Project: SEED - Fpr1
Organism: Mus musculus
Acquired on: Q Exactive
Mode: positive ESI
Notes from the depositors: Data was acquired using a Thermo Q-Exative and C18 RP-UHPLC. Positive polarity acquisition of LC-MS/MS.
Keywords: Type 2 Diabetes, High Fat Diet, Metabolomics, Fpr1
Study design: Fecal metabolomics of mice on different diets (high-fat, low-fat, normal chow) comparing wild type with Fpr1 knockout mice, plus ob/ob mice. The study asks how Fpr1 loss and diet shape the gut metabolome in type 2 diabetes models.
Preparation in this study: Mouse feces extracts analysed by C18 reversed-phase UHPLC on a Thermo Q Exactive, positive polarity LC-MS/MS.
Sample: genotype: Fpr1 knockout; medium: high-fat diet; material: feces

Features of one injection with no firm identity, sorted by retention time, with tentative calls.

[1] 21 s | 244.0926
(70.065, 9) = C4H8N+
(84.045, 5) = C4H6NO+
(84.081, 5) = C5H10N+
(100.076, 9) = C5H10NO+
(112.051, 43) = C4H6N3O+
(113.035, 100) = C4H5N2O2+
(114.091, 9) = C6H12NO+
(116.071, 14) = C5H10NO2+
(227.103, 8)
Likely formula C9H13N3O5 ([M+H]+, ion C9H14N3O5+).

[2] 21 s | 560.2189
(60.045, 19) = C2H6NO+
(86.097, 18) = C5H12N+
(126.055, 35) = C6H8NO2+
(132.102, 19) = C6H14NO2+
(138.055, 55) = C7H8NO2+
(144.066, 69) = C6H10NO3+
(159.028, 62) = C6H7O5+
(186.076, 92) = C8H12NO4+
(204.087, 100) = C8H14NO5+
(291.070, 18) = C11H15O9+
Best ion formula, uncertain: C21H38NO16+. Likely class: Organooxygen compounds.

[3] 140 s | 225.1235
(69.070, 67) = C5H9+
(84.960, 9)
(113.964, 7)
(141.959, 6)
(143.997, 6)
(155.975, 6)
(156.976, 7)
(157.061, 100) = C6H9N2O3+ loss of C5H8
(162.008, 20)
(184.970, 7)
Likely formula C11H16N2O3 ([M+H]+, ion C11H17N2O3+).

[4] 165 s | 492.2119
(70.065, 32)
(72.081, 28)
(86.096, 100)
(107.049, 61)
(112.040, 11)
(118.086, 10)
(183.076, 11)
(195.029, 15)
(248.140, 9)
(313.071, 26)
Small ions: 118.086 C5H12NO2+, 112.040 C5H6NO2+, 107.049 C7H7O+, 86.096 C5H12N+, 72.081 C4H10N+, 70.065 C4H8N+. Often a marker: 86.096 (leucine or isoleucine immonium), 70.065 (proline immonium); isomers are possible. Tentative formulas, best first: C27H30N3O6+, score 0.11. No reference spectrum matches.

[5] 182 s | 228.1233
(124.076, 100) = C7H10NO+
(128.951, 46)
(163.940, 81)
(164.107, 60) = C10H14NO+ loss of CH2O2 + H2O
(181.952, 50)
(186.957, 25)
(191.107, 14)
(192.102, 44) = C11H14NO2+ loss of 2 H2O
(210.112, 71) = C11H16NO3+ loss of H2O
(211.108, 13)
Best ion formula, uncertain: C11H18NO4+.

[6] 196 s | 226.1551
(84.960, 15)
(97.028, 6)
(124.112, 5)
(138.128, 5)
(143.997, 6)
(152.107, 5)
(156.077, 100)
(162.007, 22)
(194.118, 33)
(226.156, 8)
Small ions: 156.077 C6H10N3O2+, 152.107 C9H14NO+, 138.128 C9H16N+, 97.028 C5H5O2+. Tentative formulas, best first: C11H20N3O2+, score 0.23. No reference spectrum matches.

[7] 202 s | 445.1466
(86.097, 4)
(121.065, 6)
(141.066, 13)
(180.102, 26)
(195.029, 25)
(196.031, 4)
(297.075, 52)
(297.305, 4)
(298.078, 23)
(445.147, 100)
Small ions: 141.066 C6H9N2O2+, 86.097 C5H12N+. Tentative formulas, best first: C19H21N6O7+, score 0.24. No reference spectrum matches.

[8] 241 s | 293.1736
(95.086, 18) = C7H11+
(123.117, 18) = C9H15+
(125.060, 25) = C7H9O2+
(175.028, 17)
(214.112, 24)
(223.117, 40)
(229.159, 60) = C16H21O+ loss of CH2O2 + H2O
(232.122, 36)
(247.170, 29) = C16H23O2+ loss of CH2O2
(275.164, 100) = C17H23O3+ loss of H2O
Best ion formula, uncertain: C17H25O4+.

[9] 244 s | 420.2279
(83.086, 6) = C6H11+
(84.960, 13)
(107.085, 4) = C8H11+
(126.091, 12) = C7H12NO+
(295.143, 100) = C18H19N2O2+
(296.147, 7)
(355.060, 5)
(356.062, 6)
(403.249, 5)
(420.228, 7) = precursor
Best ion formula, uncertain: C25H30N3O3+.

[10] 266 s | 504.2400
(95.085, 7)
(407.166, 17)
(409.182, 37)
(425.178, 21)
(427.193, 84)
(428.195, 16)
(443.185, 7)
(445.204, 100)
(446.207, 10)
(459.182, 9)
Small ions: 95.085 C7H11+. Tentative formulas, best first: C18H38N3O13+, score 0.29. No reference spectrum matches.

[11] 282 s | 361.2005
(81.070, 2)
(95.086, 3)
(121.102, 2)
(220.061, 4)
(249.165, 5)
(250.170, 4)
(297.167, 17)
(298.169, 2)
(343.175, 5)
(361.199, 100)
Small ions: 121.102 C9H13+, 95.086 C7H11+, 81.070 C6H9+. No formula scored well. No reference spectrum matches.

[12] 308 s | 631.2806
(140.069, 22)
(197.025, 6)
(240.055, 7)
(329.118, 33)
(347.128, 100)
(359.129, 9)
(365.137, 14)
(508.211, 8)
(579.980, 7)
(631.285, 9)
No formula scored well. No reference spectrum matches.

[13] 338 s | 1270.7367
(85.029, 79) = C4H5O2+
(95.086, 49) = C7H11+
(97.029, 51) = C5H5O2+
(109.101, 86) = C8H13+
(113.096, 100) = C7H13O+
(127.039, 44) = C6H7O3+
(133.050, 41) = C5H9O4+
(137.096, 57) = C9H13O+
(145.050, 53) = C6H9O4+
(191.180, 42) = C14H23+
Best ion formula, uncertain: C58H112NO28+.

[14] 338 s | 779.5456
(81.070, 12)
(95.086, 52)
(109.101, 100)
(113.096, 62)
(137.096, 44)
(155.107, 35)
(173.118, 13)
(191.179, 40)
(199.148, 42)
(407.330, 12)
Small ions: 173.118 C9H17O3+, 155.107 C9H15O2+, 137.096 C9H13O+, 113.096 C7H13O+, 109.101 C8H13+, 95.086 C7H11+, 81.070 C6H9+. No formula scored well. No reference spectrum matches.

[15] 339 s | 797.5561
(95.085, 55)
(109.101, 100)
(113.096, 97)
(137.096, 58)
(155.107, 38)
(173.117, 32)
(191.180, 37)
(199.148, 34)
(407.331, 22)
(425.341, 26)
Small ions: 173.117 C9H17O3+, 155.107 C9H15O2+, 137.096 C9H13O+, 113.096 C7H13O+, 109.101 C8H13+, 95.085 C7H11+. No formula scored well. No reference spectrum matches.

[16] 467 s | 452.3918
(57.070, 28) = C4H9+
(71.086, 31) = C5H11+
(73.029, 3)
(85.101, 20) = C6H13+
(89.060, 100)
(133.086, 56)
(177.113, 5)
(239.149, 20) = C10H23O6+
(435.367, 5) = C24H51O6+ loss of NH3
[M+NH4]+ of C24H50O6; a weak lead is CCCCCCCCCCCCCCOCCOCCOCCOCCOCCO or something close to it.
Candidates for C24H50O6 [M+NH4]+, with the chance of each: CCCCCCCCCCCCCCOCCOCCOCCOCCOCCO 0.67 | none of these 0.33

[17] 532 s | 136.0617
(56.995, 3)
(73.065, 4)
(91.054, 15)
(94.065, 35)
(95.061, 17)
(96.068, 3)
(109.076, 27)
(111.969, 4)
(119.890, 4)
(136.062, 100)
Best ion formula, uncertain: C5H6N5+. This spectrum alone may not be enough to confirm it.

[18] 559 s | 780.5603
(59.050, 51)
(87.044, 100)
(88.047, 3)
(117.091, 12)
Small ions: 117.091 C6H13O2+, 87.044 C4H7O2+, 59.050 C3H7O+. No formula scored well. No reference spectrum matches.
